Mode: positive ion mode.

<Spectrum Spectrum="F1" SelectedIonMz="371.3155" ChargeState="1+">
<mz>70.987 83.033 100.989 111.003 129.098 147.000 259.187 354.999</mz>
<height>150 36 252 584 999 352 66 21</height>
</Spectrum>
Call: The ion is C22H43O4+. A better scan would help confirm this. Some main peaks are unassigned, so the spectrum may be mixed. RT 330 s.

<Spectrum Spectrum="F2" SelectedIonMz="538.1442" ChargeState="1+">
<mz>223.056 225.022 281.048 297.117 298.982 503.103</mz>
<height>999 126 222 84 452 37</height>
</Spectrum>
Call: Reads as siloxane background ion. A better scan would help confirm this. Confidence 0.93. RT 333 s.

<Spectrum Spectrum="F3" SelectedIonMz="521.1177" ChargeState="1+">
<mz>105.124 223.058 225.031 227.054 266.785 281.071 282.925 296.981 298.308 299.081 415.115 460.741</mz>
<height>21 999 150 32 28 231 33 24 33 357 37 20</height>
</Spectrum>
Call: Reads as siloxane background ion. A better scan would help confirm this. Confidence 0.93. RT 333 s.

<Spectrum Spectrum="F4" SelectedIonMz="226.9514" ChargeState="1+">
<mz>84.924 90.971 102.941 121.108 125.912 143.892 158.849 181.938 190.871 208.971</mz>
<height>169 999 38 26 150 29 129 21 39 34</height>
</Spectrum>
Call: Reads as inorganic or metal-containing ion. Confidence 0.65. RT 334 s.

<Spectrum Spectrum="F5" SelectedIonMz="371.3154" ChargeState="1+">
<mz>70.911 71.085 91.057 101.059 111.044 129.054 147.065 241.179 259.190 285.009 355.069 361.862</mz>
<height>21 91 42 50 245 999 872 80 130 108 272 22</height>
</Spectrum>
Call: Ion C22H43O4+, likely [M+H]+ of C22H42O4; structure open. Confidence 0.96. RT 334 s.
Candidates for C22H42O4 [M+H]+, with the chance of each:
  30% Di(2-ethylhexyl) adipate, CCCCC(CC)COC(=O)CCCCC(=O)OCC(CC)CCCC
  7% Dioctyl adipate, CCCCCCCCOC(=O)CCCCC(=O)OCCCCCCCC
  63% something else
Peaks:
  259.190 C14H27O4+
  241.179 C14H25O3+
  147.065 C6H11O4+
  129.054 C6H9O3+
  111.044 C6H7O2+
  101.059 C5H9O2+
  71.085 C5H11+

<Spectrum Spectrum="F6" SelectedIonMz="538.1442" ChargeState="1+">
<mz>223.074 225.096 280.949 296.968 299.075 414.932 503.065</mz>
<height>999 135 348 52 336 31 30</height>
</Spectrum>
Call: Reads as siloxane background ion. A better scan would help confirm this. Confidence 0.93. RT 338 s.

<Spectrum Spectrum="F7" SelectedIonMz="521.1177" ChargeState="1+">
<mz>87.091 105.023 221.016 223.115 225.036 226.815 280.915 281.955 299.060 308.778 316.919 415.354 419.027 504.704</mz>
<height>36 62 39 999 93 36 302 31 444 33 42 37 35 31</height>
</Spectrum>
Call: Reads as siloxane background ion. A better scan would help confirm this. Confidence 0.93. RT 338 s.

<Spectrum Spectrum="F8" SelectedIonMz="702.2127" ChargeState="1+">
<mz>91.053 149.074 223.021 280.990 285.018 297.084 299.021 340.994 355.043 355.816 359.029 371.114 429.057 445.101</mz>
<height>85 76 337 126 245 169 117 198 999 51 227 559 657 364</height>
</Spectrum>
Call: Reads as siloxane background ion. A better scan would help confirm this. Confidence 0.93. RT 338 s.

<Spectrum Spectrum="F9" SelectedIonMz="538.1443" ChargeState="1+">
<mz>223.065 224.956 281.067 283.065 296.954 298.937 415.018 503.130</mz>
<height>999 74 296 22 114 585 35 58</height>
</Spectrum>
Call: Reads as siloxane background ion. A better scan would help confirm this. Confidence 0.93. RT 341 s.

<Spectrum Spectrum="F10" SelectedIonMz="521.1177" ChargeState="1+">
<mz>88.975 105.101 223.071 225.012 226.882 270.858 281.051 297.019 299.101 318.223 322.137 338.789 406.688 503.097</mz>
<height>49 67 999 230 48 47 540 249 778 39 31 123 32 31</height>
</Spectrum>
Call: Reads as siloxane background ion. A better scan would help confirm this. Confidence 0.93. RT 341 s.

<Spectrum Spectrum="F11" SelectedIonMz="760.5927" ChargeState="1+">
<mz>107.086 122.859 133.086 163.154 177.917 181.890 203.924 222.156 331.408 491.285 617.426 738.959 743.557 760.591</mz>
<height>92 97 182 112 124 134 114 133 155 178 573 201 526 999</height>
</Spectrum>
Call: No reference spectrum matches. No formula scored well. Low-mass fragments fit 133.086 C6H13O3+, 107.086 C8H11+. Possible markers: 133.086 (polyethylene glycol unit). RT 341 s.

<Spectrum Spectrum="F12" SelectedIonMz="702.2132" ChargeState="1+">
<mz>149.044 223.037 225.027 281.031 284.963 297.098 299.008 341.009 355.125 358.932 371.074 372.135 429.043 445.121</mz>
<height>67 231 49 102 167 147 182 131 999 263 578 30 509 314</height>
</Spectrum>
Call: Reads as siloxane background ion. A better scan would help confirm this. Confidence 0.93. RT 342 s.

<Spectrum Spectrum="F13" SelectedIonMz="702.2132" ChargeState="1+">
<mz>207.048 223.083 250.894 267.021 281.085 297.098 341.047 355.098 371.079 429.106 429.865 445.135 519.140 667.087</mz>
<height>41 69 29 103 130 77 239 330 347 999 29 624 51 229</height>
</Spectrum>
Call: Reads as siloxane background ion. A better scan would help confirm this. Confidence 0.93. RT 342 s.

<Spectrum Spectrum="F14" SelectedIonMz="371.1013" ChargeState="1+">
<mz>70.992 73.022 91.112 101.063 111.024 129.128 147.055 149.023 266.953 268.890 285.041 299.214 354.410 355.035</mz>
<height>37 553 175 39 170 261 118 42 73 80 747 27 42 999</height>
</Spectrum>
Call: Reads as siloxane background ion. A better scan would help confirm this. Confidence 0.93. RT 343 s.

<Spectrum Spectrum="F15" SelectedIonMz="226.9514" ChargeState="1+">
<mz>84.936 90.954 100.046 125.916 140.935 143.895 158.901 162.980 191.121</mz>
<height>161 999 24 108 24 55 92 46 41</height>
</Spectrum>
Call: Reads as inorganic or metal-containing ion. Confidence 0.65. RT 343 s.

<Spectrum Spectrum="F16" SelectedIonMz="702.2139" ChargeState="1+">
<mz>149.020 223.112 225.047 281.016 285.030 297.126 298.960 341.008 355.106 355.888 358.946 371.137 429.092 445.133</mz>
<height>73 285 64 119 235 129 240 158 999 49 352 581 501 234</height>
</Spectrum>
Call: Reads as siloxane background ion. A better scan would help confirm this. Confidence 0.93. RT 346 s.

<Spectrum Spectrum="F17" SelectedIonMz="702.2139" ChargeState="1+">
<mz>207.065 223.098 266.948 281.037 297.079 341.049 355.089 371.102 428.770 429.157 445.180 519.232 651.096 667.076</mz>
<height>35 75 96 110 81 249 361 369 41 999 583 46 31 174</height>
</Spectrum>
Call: Reads as siloxane background ion. A better scan would help confirm this. Confidence 0.93. RT 346 s.

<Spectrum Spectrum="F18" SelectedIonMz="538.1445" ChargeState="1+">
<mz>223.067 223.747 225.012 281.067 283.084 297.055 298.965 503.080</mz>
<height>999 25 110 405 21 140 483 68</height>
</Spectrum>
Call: Reads as siloxane background ion. A better scan would help confirm this. Confidence 0.93. RT 348 s.

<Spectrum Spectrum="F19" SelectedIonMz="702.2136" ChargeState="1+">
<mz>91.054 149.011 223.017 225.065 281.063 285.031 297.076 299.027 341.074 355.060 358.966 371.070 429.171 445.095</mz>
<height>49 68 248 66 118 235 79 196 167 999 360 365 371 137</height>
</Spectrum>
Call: Reads as siloxane background ion. A better scan would help confirm this. Confidence 0.93. RT 350 s.

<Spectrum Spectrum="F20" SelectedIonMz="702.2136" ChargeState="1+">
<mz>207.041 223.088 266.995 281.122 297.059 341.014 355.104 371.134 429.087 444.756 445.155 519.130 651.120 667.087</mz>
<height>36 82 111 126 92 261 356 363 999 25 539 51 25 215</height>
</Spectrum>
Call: Reads as siloxane background ion. A better scan would help confirm this. Confidence 0.93. RT 350 s.

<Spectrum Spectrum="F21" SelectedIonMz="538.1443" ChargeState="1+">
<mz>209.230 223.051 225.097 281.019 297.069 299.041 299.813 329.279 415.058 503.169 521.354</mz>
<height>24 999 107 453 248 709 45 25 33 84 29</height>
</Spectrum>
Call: Reads as siloxane background ion. A better scan would help confirm this. Confidence 0.93. RT 352 s.

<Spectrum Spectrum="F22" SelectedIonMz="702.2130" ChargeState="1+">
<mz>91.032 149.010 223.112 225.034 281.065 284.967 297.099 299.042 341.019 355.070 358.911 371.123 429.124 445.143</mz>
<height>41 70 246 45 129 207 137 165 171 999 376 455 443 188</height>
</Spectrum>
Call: Reads as siloxane background ion. A better scan would help confirm this. Confidence 0.93. RT 353 s.

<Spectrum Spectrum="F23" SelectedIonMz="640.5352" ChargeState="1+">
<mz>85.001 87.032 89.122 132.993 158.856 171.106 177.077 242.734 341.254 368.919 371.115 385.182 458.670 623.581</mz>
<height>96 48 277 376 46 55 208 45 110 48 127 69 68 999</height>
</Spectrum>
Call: Best ion formula, uncertain: C34H74NO9+. A better scan would help confirm this. Some main peaks are unassigned, so the spectrum may be mixed. RT 355 s.

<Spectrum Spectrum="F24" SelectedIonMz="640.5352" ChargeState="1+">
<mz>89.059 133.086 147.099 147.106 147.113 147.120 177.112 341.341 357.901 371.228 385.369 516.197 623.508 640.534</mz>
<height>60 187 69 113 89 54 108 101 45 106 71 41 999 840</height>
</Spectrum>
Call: Likely CCCCCCCCCCCCCCCCCCOCCOCCOCCOCCOCCOCCOCCOCCO or a close isomer (C34H70O9, [M+NH4]+). Class: Organooxygen compounds. Confidence 0.70. RT 355 s.
Candidates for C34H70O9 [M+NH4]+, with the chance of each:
  70% CCCCCCCCCCCCCCCCCCOCCOCCOCCOCCOCCOCCOCCOCCO
  30% something else
Peaks:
  640.534 C34H74NO9+ (precursor)
  623.508 C34H71O9+ loss of NH3
  371.228 C16H35O9+
  341.341 C22H45O2+

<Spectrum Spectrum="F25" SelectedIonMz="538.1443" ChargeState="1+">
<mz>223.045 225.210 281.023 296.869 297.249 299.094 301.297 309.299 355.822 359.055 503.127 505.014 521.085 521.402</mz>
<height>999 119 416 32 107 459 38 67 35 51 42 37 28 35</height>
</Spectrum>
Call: Reads as siloxane background ion. A better scan would help confirm this. Confidence 0.93. RT 356 s.

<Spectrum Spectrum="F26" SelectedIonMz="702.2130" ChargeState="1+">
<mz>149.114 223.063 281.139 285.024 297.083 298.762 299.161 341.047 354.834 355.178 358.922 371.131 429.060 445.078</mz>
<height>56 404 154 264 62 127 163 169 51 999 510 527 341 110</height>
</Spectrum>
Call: Reads as siloxane background ion. A better scan would help confirm this. Confidence 0.93. RT 357 s.

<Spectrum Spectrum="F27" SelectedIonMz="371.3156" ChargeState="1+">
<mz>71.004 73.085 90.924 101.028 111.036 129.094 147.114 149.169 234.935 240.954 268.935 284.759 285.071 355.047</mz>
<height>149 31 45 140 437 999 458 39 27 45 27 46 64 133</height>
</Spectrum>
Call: The ion is C22H43O4+. A better scan would help confirm this. Some main peaks are unassigned, so the spectrum may be mixed. RT 357 s.

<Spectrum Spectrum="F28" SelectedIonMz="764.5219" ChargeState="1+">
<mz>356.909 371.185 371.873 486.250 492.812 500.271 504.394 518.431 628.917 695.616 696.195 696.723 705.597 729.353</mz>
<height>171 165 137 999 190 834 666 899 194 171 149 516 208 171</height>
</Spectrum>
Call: Best ion formula, uncertain: C43H75NO8P+. Some main peaks are unassigned, so the spectrum may be mixed. RT 358 s.

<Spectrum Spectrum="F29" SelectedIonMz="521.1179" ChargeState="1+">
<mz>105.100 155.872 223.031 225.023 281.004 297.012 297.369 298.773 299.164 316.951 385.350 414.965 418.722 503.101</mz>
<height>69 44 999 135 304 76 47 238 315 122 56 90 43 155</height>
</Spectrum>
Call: Reads as siloxane background ion. A better scan would help confirm this. Confidence 0.93. RT 359 s.

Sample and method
Source: Komagataella phaffii
Acquired on: Orbitrap ID-X
Method: reverse phase, positive mode, MSn (MS3) on Orbitrap ID-X
Material: yeast cells
Study: Komagataella phaffii lipids RP IDX
Accession: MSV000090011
